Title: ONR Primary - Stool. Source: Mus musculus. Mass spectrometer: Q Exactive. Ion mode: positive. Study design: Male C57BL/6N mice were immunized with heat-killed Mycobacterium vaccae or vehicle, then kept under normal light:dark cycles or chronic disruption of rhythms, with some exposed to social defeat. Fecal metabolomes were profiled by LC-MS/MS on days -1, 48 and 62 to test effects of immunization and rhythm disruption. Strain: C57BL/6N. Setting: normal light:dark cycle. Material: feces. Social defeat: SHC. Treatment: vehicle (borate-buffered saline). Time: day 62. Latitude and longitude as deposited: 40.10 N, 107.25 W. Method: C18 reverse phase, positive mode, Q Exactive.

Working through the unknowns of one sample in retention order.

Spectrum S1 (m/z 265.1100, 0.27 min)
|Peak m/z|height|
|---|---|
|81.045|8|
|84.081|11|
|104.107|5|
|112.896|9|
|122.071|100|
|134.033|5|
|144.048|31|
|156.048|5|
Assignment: Small ions: 122.071 C6H8N3+, 84.081 C5H10N+, 81.045 C4H5N2+. No confident formula. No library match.

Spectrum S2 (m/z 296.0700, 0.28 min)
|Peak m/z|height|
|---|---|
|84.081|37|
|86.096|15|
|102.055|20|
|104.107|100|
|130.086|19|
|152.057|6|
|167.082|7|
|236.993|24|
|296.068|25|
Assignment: Candidate ion formulas, none certain: C12H14N3O4S+ (score 0.79, explains 67%). The first would be C12H13N3O4S as [M+H]+. If C12H14N3O4S+: peaks explained: 167.082 C8H11N2O2+, 102.055 C4H8NO2+, 84.081 C5H10N+. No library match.

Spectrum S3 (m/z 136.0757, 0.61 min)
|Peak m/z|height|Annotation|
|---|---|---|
|55.935|5||
|56.965|100||
|79.055|6|C6H7+ (loss of C2H3NO)|
|81.070|15|C6H9+ (loss of C2HNO)|
|91.054|93|C7H7+ (loss of CH3NO)|
|92.049|23|C6H6N+ (loss of C2H4O)|
|107.049|4|C7H7O+ (loss of CH3N)|
|108.044|19|C6H6NO+ (loss of C2H4)|
|108.081|6|C7H10N+ (loss of CO)|
|109.065|14|C7H9O+ (loss of HCN)|
|118.065|8|C8H8N+ (loss of H2O)|
|119.049|57|C8H7O+ (loss of NH3)|
|136.076|84|C8H10NO+ precursor|
Assignment: Composition C8H10NO+; not identified further. Estimated probability 1.00.

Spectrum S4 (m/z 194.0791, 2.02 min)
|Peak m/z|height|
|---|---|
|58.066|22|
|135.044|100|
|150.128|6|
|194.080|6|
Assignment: Small ions: 58.066 C3H8N+. No confident formula. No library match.

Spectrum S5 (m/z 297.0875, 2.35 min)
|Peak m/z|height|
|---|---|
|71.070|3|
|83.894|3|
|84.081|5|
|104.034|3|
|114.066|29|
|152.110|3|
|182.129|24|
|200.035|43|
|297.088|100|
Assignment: Small ions: 114.066 C4H8N3O+, 104.034 C3H6NO3+, 84.081 C5H10N+. No confident formula. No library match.

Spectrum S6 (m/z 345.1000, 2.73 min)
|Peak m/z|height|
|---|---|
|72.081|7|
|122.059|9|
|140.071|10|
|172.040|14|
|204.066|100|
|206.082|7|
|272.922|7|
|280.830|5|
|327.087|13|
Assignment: Small ions: 140.071 C7H10NO2+, 72.081 C4H10N+. Candidate ion formulas, none certain: C18H18ClN2O3+ (score 0.19, explains 66%). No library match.

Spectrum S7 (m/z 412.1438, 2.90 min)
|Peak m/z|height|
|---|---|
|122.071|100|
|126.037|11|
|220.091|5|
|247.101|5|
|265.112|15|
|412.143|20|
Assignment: Candidate ion formulas, none certain: C20H22N5O3S+ (score 0.63, explains 87%). The first would be C20H21N5O3S as [M+H]+. If C20H22N5O3S+: peaks explained: 265.112 C12H17N4OS+, 247.101 C12H15N4S+, 220.091 C11H14N3S+, 126.037 C6H8NS+, 122.071 C6H8N3+. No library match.

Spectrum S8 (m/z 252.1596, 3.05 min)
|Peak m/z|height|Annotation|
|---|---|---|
|69.071|4|C5H9+|
|94.994|4||
|206.154|66|C13H20NO+ (loss of CH2O2)|
|234.149|49|C14H20NO2+ (loss of H2O)|
|252.159|100|C14H22NO3+ precursor|
Assignment: Likely formula C14H21NO3 ([M+H]+, ion C14H22NO3+). Estimated probability 0.71.

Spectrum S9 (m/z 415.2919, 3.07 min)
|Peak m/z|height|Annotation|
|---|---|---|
|60.965|22||
|72.081|63|C4H10N+|
|86.097|100|C5H12N+|
|86.991|23||
|264.808|30||
|273.125|35||
|298.105|25||
|313.150|30||
|315.241|31||
|336.194|27||
Assignment: Likely formula C20H38N4O5 ([M+H]+, ion C20H39N4O5+). Likely class: Polypeptides. This scan alone may not settle the call. Estimated probability 0.93.

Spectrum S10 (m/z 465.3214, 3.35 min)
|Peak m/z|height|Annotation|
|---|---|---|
|81.070|64|C6H9+|
|93.070|9|C7H9+|
|95.085|24|C7H11+|
|99.081|42|C6H11O+|
|105.070|7|C8H9+|
|107.085|31|C8H11+|
|109.101|10|C8H13+|
|121.065|12|C8H9O+|
|125.096|40|C8H13O+|
|147.118|9||
|173.097|7|C12H13O+|
|191.107|28|C12H15O2+|
|229.158|10|C16H21O+|
|267.174|23||
|285.185|51||
|303.197|48|C19H27O3+|
|411.291|8|C27H39O3+ (loss of 3 H2O)|
|465.322|100|C27H45O6+ precursor|
Assignment: Tentatively Ecdysone, CC(C(O)CCC(C)(C)O)C1CCC2(O)C3=CC(=O)C4CC(O)C(O)CC4(C)C3CCC12C or a related isomer (C27H44O6, [M+H]+). Likely class: Steroids and steroid derivatives. Estimated probability 0.58.
Chance of each structure for C27H44O6 [M+H]+: CC(C)(O)CCC(O)C(C)(O)C1CCC2C3=CC(=O)C4CC(O)C(O)CC4(C)C3CCC21C: 0.14; Ecdysone, CC(C(O)CCC(C)(C)O)C1CCC2(O)C3=CC(=O)C4CC(O)C(O)CC4(C)C3CCC12C: 0.05; 2-Deoxy-20-hydroxyecdysone, CC(C)(O)CCC(O)C(C)(O)C1CCC2(O)C3=CC(=O)C4CC(O)CCC4(C)C3CCC12C: 0.03; none of these: 0.78

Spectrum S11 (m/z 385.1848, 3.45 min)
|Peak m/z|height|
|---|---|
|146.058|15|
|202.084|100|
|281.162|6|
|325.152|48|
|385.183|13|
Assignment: Candidate ion formulas, none certain: C13H30N4O7P+ (score 0.09, explains 82%). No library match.

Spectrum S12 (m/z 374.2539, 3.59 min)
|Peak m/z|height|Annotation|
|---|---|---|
|60.081|7|C3H10N+|
|72.081|8|C4H10N+|
|85.028|11|C4H5O2+|
|89.902|6||
|95.085|6|C7H11+|
|97.065|6|C6H9O+|
|127.112|7|C8H15O+|
|135.117|46|C10H15+|
|153.128|7|C10H17O+|
|297.168|10||
|374.253|100|C19H36NO6+ precursor|
Assignment: Likely formula C19H35NO6 ([M+H]+, ion C19H36NO6+). Estimated probability 0.88.

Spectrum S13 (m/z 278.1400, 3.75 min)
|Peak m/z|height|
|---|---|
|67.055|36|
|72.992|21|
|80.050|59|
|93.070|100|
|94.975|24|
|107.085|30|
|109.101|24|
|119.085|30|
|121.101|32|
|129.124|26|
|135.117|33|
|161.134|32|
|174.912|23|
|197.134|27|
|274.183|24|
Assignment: Small ions: 135.117 C10H15+, 121.101 C9H13+, 119.085 C9H11+, 109.101 C8H13+, 107.085 C8H11+, 93.070 C7H9+, 80.050 C5H6N+, 72.992 C2HO3+, 67.055 C5H7+. No confident formula. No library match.

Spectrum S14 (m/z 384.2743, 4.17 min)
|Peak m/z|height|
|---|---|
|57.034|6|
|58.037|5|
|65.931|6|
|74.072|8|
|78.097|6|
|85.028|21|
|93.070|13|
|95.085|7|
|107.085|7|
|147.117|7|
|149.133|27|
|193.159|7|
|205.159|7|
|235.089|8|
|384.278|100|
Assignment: Candidate ion formulas, none certain: C21H38NO5+ (score 0.82, explains 70%). The first would be C21H37NO5 as [M+H]+. If C21H38NO5+: peaks explained: 205.159 C14H21O+, 193.159 C13H21O+, 149.133 C11H17+, 147.117 C11H15+, 107.085 C8H11+, 95.085 C7H11+, 93.070 C7H9+, 85.028 C4H5O2+, 57.034 C3H5O+. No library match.

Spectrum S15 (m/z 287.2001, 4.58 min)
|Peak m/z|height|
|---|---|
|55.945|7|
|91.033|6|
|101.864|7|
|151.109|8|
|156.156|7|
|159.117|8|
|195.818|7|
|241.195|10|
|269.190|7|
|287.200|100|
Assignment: Composition C19H27O2+; not identified further.

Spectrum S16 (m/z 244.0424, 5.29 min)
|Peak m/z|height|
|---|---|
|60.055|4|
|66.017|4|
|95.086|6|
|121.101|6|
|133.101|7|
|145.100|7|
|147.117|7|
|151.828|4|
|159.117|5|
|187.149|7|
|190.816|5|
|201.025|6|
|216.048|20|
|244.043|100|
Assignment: Losses from the precursor: CO to 216.048. No confident formula. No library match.

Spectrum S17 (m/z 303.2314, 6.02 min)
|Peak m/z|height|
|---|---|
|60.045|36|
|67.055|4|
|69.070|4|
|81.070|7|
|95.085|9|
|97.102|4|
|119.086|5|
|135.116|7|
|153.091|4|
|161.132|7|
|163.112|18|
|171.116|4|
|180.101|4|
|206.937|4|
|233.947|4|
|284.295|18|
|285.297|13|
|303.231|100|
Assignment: Best ion formula, uncertain: C20H31O2+.

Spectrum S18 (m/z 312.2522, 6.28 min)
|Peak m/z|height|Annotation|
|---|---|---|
|57.070|25|C4H9+|
|67.055|7|C5H7+|
|69.070|9|C5H9+|
|71.086|12|C5H11+|
|81.070|18|C6H9+|
|83.085|9|C6H11+|
|95.086|5|C7H11+|
|97.888|5||
|109.101|12|C8H13+|
|154.123|81|C9H16NO+|
|156.102|9|C8H14NO2+|
|156.175|75|C10H22N+|
|172.134|51|C9H18NO2+|
|182.154|10|C11H20NO+|
|248.901|6||
|294.242|11|C18H32NO2+ (loss of H2O)|
|303.317|5||
|312.253|100|C18H34NO3+ precursor|
Assignment: Best ion formula, uncertain: C18H34NO3+. Estimated probability 0.78.

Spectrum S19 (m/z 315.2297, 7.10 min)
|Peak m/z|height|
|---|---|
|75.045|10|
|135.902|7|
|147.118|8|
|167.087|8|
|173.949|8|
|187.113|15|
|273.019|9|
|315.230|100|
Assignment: Best ion formula, uncertain: C19H32NaO2+. This ion alone may not settle the call.

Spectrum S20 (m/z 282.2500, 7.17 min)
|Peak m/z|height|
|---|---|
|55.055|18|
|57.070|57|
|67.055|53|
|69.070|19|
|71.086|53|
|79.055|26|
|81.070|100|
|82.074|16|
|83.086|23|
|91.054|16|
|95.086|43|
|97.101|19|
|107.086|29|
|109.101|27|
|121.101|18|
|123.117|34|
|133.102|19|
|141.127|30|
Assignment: Best ion formula, uncertain: C18H33O2+. The selected precursor is its M+1 isotope peak. Estimated probability 0.55.
